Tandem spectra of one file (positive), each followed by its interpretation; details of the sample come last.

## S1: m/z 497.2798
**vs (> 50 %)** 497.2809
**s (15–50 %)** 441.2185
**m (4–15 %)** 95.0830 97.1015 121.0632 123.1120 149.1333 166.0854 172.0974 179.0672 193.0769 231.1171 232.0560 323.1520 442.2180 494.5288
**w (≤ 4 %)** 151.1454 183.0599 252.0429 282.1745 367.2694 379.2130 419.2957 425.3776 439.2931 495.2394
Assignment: Losses from the precursor: C4H8 to 441.2185. Tentatively Cc1c(C)c(S(=O)(=O)NC(N)=NCCCC(N)C(=O)OC(C)(C)C)c(C)c2c1OC(C)(C)CC2 (C24H40N4O5S, [M+H]+). This scan alone may not settle the call. Eluted at 9.7 min.
Chance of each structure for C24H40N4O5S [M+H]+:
0.52 Cc1c(C)c(S(=O)(=O)NC(N)=NCCCC(N)C(=O)OC(C)(C)C)c(C)c2c1OC(C)(C)CC2
0.48 none of these

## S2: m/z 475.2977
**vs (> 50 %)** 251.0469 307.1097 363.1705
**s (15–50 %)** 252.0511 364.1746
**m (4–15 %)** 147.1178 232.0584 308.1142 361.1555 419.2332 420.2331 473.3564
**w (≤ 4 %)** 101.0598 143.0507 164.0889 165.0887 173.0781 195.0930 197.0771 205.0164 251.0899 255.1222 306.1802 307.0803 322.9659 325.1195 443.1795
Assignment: Ion C28H44O4P+, likely [M+H]+ of C28H43O4P; structure open. Likely class: Organic phosphoric acids and derivatives. Eluted at 9.7 min.
Chance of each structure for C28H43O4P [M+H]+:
0.30 bis(2,4-ditert-butylphenyl) hydrogen phosphate, CC(C)(C)c1ccc(OP(=O)(O)Oc2ccc(C(C)(C)C)cc2C(C)(C)C)c(C(C)(C)C)c1
0.07 bis(2,6-ditert-butylphenyl) hydrogen phosphate, CC(C)(C)c1cccc(C(C)(C)C)c1OP(=O)(O)Oc1c(C(C)(C)C)cccc1C(C)(C)C
0.04 CC(C)(C)CC(C)(C)c1ccc(OP(=O)(O)Oc2ccc(C(C)(C)CC(C)(C)C)cc2)cc1
0.03 bis(3,5-ditert-butylphenyl) hydrogen phosphate, CC(C)(C)c1cc(OP(=O)(O)Oc2cc(C(C)(C)C)cc(C(C)(C)C)c2)cc(C(C)(C)C)c1
0.56 none of these

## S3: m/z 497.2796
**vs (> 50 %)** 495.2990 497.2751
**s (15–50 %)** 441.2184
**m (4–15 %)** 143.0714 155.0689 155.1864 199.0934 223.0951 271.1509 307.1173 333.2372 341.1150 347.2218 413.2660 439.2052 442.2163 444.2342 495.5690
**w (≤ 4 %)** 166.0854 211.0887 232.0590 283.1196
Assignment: Losses from the precursor: C4H8 to 441.2184. Ion formula probably C24H41N4O5S+. This scan alone may not settle the call. Eluted at 9.9 min.

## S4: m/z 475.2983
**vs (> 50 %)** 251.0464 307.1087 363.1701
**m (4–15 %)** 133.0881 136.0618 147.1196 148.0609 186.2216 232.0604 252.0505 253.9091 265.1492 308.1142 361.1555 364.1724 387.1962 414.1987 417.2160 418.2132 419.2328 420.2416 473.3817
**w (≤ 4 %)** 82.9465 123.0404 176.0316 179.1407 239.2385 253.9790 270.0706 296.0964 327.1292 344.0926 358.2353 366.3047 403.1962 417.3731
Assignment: Ion C28H44O4P+, likely [M+H]+ of C28H43O4P; structure open. Eluted at 9.7 min.
Chance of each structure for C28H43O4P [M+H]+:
0.30 bis(2,4-ditert-butylphenyl) hydrogen phosphate, CC(C)(C)c1ccc(OP(=O)(O)Oc2ccc(C(C)(C)C)cc2C(C)(C)C)c(C(C)(C)C)c1
0.07 bis(2,6-ditert-butylphenyl) hydrogen phosphate, CC(C)(C)c1cccc(C(C)(C)C)c1OP(=O)(O)Oc1c(C(C)(C)C)cccc1C(C)(C)C
0.04 CC(C)(C)CC(C)(C)c1ccc(OP(=O)(O)Oc2ccc(C(C)(C)CC(C)(C)C)cc2)cc1
0.03 bis(3,5-ditert-butylphenyl) hydrogen phosphate, CC(C)(C)c1cc(OP(=O)(O)Oc2cc(C(C)(C)C)cc(C(C)(C)C)c2)cc(C(C)(C)C)c1
0.56 none of these

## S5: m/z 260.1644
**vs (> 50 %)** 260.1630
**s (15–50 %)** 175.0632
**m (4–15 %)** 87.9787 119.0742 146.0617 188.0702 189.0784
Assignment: Ion formula probably C16H22NO2+. Eluted at 8.8 min.
Chance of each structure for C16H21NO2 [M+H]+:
0.33 2-heptyl-3-hydroxy-4(1H)-Quinolone, CCCCCCCc1nc2ccccc2c(O)c1O
0.67 none of these

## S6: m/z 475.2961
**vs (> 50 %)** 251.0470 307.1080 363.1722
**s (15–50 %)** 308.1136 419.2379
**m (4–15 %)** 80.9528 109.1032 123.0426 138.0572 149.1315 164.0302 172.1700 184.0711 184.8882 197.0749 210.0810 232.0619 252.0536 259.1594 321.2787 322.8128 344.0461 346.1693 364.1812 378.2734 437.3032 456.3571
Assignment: Ion C28H44O4P+, likely [M+H]+ of C28H43O4P; structure open. Likely class: Organic phosphoric acids and derivatives. Eluted at 9.3 min.
Chance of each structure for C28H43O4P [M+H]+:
0.30 bis(2,4-ditert-butylphenyl) hydrogen phosphate, CC(C)(C)c1ccc(OP(=O)(O)Oc2ccc(C(C)(C)C)cc2C(C)(C)C)c(C(C)(C)C)c1
0.07 bis(2,6-ditert-butylphenyl) hydrogen phosphate, CC(C)(C)c1cccc(C(C)(C)C)c1OP(=O)(O)Oc1c(C(C)(C)C)cccc1C(C)(C)C
0.04 CC(C)(C)CC(C)(C)c1ccc(OP(=O)(O)Oc2ccc(C(C)(C)CC(C)(C)C)cc2)cc1
0.03 bis(3,5-ditert-butylphenyl) hydrogen phosphate, CC(C)(C)c1cc(OP(=O)(O)Oc2cc(C(C)(C)C)cc(C(C)(C)C)c2)cc(C(C)(C)C)c1
0.56 none of these

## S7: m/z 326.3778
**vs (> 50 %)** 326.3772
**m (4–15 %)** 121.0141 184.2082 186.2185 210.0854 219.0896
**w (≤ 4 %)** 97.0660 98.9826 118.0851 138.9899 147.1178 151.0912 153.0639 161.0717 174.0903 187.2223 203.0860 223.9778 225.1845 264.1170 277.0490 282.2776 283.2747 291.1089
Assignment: Ion formula probably C22H48N+. Eluted at 7.6 min.

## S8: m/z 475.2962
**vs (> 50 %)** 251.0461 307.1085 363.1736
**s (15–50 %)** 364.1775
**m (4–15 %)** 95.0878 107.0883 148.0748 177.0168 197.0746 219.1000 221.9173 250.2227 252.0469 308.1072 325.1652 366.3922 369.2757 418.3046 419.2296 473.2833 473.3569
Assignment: Ion C28H44O4P+, likely [M+H]+ of C28H43O4P; structure open. Likely class: Organic phosphoric acids and derivatives. Eluted at 9.5 min.
Chance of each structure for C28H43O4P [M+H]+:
0.30 bis(2,4-ditert-butylphenyl) hydrogen phosphate, CC(C)(C)c1ccc(OP(=O)(O)Oc2ccc(C(C)(C)C)cc2C(C)(C)C)c(C(C)(C)C)c1
0.07 bis(2,6-ditert-butylphenyl) hydrogen phosphate, CC(C)(C)c1cccc(C(C)(C)C)c1OP(=O)(O)Oc1c(C(C)(C)C)cccc1C(C)(C)C
0.04 CC(C)(C)CC(C)(C)c1ccc(OP(=O)(O)Oc2ccc(C(C)(C)CC(C)(C)C)cc2)cc1
0.03 bis(3,5-ditert-butylphenyl) hydrogen phosphate, CC(C)(C)c1cc(OP(=O)(O)Oc2cc(C(C)(C)C)cc(C(C)(C)C)c2)cc(C(C)(C)C)c1
0.56 none of these

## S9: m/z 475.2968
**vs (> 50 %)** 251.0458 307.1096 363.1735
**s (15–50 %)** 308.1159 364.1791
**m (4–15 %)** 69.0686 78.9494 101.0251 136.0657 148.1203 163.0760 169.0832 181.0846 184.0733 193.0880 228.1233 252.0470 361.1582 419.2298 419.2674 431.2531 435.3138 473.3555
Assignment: Ion C28H44O4P+, likely [M+H]+ of C28H43O4P; structure open. Eluted at 9.4 min.
Chance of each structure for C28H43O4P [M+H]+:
0.30 bis(2,4-ditert-butylphenyl) hydrogen phosphate, CC(C)(C)c1ccc(OP(=O)(O)Oc2ccc(C(C)(C)C)cc2C(C)(C)C)c(C(C)(C)C)c1
0.07 bis(2,6-ditert-butylphenyl) hydrogen phosphate, CC(C)(C)c1cccc(C(C)(C)C)c1OP(=O)(O)Oc1c(C(C)(C)C)cccc1C(C)(C)C
0.04 CC(C)(C)CC(C)(C)c1ccc(OP(=O)(O)Oc2ccc(C(C)(C)CC(C)(C)C)cc2)cc1
0.03 bis(3,5-ditert-butylphenyl) hydrogen phosphate, CC(C)(C)c1cc(OP(=O)(O)Oc2cc(C(C)(C)C)cc(C(C)(C)C)c2)cc(C(C)(C)C)c1
0.56 none of these

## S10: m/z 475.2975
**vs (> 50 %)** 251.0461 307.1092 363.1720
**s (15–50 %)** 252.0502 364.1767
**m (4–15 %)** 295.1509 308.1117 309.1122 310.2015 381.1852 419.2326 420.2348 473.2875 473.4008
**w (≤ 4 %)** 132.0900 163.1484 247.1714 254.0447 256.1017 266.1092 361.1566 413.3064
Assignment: Losses from the precursor: C4H8 to 419.2326. Ion C28H44O4P+, likely [M+H]+ of C28H43O4P; structure open. Eluted at 9.7 min.
Chance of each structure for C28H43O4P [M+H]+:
0.30 bis(2,4-ditert-butylphenyl) hydrogen phosphate, CC(C)(C)c1ccc(OP(=O)(O)Oc2ccc(C(C)(C)C)cc2C(C)(C)C)c(C(C)(C)C)c1
0.07 bis(2,6-ditert-butylphenyl) hydrogen phosphate, CC(C)(C)c1cccc(C(C)(C)C)c1OP(=O)(O)Oc1c(C(C)(C)C)cccc1C(C)(C)C
0.04 CC(C)(C)CC(C)(C)c1ccc(OP(=O)(O)Oc2ccc(C(C)(C)CC(C)(C)C)cc2)cc1
0.03 bis(3,5-ditert-butylphenyl) hydrogen phosphate, CC(C)(C)c1cc(OP(=O)(O)Oc2cc(C(C)(C)C)cc(C(C)(C)C)c2)cc(C(C)(C)C)c1
0.56 none of these

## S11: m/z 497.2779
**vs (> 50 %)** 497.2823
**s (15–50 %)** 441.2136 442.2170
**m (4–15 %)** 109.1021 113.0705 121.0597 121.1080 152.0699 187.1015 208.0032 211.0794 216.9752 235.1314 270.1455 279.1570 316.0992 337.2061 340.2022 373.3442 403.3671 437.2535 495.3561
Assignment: Losses from the precursor: C4H8 to 441.2136. Tentatively Cc1c(C)c(S(=O)(=O)NC(N)=NCCCC(N)C(=O)OC(C)(C)C)c(C)c2c1OC(C)(C)CC2 (C24H40N4O5S, [M+H]+). This scan alone may not settle the call. Eluted at 9.6 min.
Chance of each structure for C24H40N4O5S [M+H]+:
0.51 Cc1c(C)c(S(=O)(=O)NC(N)=NCCCC(N)C(=O)OC(C)(C)C)c(C)c2c1OC(C)(C)CC2
0.49 none of these

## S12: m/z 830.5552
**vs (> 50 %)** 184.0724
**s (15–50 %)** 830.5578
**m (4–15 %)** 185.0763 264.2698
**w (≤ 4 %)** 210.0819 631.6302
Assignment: Ion formula probably C44H81NO11P+. Eluted at 8.6 min.

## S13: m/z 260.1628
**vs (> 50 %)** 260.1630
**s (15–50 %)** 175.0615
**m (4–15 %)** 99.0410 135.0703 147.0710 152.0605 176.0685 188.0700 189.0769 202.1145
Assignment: Tentatively 2-heptyl-3-hydroxy-4(1H)-Quinolone, CCCCCCCc1nc2ccccc2c(O)c1O (C16H21NO2, [M+H]+). Eluted at 9.5 min.
Chance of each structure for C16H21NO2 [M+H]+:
0.51 2-heptyl-3-hydroxy-4(1H)-Quinolone, CCCCCCCc1nc2ccccc2c(O)c1O
0.49 none of these

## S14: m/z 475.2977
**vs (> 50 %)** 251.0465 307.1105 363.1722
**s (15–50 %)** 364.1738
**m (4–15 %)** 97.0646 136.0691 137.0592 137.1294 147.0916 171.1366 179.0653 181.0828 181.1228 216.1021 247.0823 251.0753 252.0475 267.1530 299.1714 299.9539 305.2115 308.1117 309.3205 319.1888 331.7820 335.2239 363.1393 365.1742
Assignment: Tentatively bis(2,4-ditert-butylphenyl) hydrogen phosphate, CC(C)(C)c1ccc(OP(=O)(O)Oc2ccc(C(C)(C)C)cc2C(C)(C)C)c(C(C)(C)C)c1 (C28H43O4P, [M+H]+). This scan alone may not settle the call. Eluted at 9.4 min.
Chance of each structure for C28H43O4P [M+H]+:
0.53 bis(2,4-ditert-butylphenyl) hydrogen phosphate, CC(C)(C)c1ccc(OP(=O)(O)Oc2ccc(C(C)(C)C)cc2C(C)(C)C)c(C(C)(C)C)c1
0.47 none of these

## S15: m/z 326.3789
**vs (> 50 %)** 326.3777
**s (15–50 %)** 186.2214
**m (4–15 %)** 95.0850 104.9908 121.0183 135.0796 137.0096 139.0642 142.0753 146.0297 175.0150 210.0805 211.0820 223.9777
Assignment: Tentatively Didecyl-dimethylammonium, CCCCCCCCCC[N+](C)(C)CCCCCCCCCC or a related isomer (C22H48N, [M]+). Eluted at 8.6 min.

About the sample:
Mass spectrometer: impact
Preparation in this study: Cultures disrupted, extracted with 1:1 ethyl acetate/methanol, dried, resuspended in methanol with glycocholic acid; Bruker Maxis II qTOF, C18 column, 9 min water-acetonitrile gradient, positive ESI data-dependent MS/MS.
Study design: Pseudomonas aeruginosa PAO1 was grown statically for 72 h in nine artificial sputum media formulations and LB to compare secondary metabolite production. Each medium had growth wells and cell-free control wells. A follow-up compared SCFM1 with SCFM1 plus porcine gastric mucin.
This injection: setting: static 24-well plate, 37 C; run type: medium control; medium: SCFM2 artificial sputum medium; time: 72 h
Project: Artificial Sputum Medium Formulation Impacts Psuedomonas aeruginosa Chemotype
